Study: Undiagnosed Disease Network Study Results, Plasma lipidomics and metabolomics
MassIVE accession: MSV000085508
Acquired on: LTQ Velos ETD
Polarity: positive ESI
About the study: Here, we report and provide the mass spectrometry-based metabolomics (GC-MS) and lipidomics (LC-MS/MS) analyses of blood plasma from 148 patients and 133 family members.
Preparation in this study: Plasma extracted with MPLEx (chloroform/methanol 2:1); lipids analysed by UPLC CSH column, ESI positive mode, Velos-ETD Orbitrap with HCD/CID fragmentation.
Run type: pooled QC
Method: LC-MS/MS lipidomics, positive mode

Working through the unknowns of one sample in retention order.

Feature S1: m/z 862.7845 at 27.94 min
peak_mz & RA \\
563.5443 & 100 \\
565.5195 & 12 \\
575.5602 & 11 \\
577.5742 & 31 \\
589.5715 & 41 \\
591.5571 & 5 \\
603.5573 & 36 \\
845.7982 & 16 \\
Best ion formula, uncertain: C54H104NO6+.

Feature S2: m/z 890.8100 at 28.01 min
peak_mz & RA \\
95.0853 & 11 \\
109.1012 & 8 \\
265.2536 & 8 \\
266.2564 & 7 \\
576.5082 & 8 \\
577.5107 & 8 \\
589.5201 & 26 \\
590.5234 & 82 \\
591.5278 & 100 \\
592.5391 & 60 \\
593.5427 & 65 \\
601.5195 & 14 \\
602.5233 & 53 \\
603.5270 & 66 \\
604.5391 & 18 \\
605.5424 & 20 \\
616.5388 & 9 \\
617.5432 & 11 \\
Ion formula C56H106NO6+; adduct and structure open. The selected precursor is its M+2 isotope peak.

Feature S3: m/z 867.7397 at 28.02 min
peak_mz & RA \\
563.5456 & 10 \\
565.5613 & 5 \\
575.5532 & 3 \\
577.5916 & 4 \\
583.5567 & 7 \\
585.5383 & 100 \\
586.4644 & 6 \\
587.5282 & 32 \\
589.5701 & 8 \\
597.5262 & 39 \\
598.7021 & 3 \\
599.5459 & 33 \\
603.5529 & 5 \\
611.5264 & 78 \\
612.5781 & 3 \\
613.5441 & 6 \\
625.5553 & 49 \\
Ion formula C54H100NaO6+; adduct and structure open. A better scan would help confirm this.
